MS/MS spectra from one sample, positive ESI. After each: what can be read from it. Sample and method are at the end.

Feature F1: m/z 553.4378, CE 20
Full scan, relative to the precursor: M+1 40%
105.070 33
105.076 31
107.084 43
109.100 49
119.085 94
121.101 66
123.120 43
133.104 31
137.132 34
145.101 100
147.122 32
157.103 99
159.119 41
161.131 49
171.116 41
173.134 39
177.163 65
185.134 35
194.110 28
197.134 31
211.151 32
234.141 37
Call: Ion C40H57O+, likely [M+H]+ of C40H56O; structure open. It comes off at 6.4 min.
Chance of each structure for C40H56O [M+H]+: beta-Cryptoxanthin, CC(C=CC=C(C)C=CC1=C(C)CCCC1(C)C)=CC=CC=C(C)C=CC=C(C)C=CC1=C(C)CC(O)CC1(C)C 0.13; Rubixanthin, CC(C)=CCCC(C)=CC=CC(C)=CC=CC(C)=CC=CC=C(C)C=CC=C(C)C=CC1=C(C)CC(O)CC1(C)C 0.04; none of these 0.83

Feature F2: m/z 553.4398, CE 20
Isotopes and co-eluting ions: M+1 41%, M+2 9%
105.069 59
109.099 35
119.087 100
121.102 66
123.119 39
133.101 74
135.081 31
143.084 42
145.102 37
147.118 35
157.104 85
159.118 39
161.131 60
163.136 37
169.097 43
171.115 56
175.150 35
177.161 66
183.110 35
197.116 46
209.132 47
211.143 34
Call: Tentative composition C40H57O+. Some main peaks are unassigned, so the spectrum may be mixed. It comes off at 6.4 min.

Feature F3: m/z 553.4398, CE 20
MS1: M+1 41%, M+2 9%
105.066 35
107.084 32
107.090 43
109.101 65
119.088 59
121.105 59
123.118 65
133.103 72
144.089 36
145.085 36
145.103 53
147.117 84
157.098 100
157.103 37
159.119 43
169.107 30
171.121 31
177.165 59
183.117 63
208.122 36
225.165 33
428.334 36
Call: Tentative composition C40H57O+. This scan alone may not settle the call. Some main peaks are unassigned, so the spectrum may be mixed. It comes off at 6.4 min.

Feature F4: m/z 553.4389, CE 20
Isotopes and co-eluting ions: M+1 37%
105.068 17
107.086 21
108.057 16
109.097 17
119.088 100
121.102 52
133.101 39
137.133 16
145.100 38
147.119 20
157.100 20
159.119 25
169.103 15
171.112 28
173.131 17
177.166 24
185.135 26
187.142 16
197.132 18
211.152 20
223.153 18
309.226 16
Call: Tentative composition C40H57O+. Some main peaks are unassigned, so the spectrum may be mixed. It comes off at 6.4 min.

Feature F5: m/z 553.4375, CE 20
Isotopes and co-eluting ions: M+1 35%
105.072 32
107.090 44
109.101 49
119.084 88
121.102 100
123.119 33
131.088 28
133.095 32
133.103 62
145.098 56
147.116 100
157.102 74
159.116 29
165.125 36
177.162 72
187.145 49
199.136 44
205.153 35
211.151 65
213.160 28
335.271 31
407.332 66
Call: Tentative composition C40H57O+. This scan alone may not settle the call. Some main peaks are unassigned, so the spectrum may be mixed. It comes off at 6.4 min.

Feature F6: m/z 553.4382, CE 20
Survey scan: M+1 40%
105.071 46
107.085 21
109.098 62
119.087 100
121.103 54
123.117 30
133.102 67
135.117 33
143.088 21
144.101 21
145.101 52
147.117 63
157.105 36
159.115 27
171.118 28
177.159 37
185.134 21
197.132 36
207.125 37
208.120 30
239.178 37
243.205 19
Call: Tentative composition C40H57O+. This scan alone may not settle the call. It comes off at 6.4 min.

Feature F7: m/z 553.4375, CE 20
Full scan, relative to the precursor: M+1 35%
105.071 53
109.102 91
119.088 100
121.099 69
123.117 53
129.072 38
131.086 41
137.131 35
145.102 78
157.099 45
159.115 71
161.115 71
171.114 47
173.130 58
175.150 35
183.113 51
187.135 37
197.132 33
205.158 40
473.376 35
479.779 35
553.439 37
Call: Tentative composition C40H57O+. This scan alone may not settle the call. Some main peaks are unassigned, so the spectrum may be mixed. It comes off at 6.4 min.

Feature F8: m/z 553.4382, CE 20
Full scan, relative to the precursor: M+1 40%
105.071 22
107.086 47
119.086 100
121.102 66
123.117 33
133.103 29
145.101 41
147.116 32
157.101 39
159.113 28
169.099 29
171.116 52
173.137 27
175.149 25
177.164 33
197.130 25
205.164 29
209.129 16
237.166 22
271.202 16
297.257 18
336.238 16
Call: Ion C40H57O+, likely [M+H]+ of C40H56O; structure open. This scan alone may not settle the call. It comes off at 6.4 min.
Chance of each structure for C40H56O [M+H]+: beta-Cryptoxanthin, CC(C=CC=C(C)C=CC1=C(C)CCCC1(C)C)=CC=CC=C(C)C=CC=C(C)C=CC1=C(C)CC(O)CC1(C)C 0.10; Rubixanthin, CC(C)=CCCC(C)=CC=CC(C)=CC=CC(C)=CC=CC=C(C)C=CC=C(C)C=CC1=C(C)CC(O)CC1(C)C 0.03; none of these 0.87

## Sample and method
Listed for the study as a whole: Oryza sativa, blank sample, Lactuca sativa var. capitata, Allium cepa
MS platform: Waters Xevo G2 Q-Tof
Sample: growth med: soil (promix and vermiculite); tissue: leaf, stem; cultivar: Kintaro; organism: Cucumis melo var. makuwa
Project: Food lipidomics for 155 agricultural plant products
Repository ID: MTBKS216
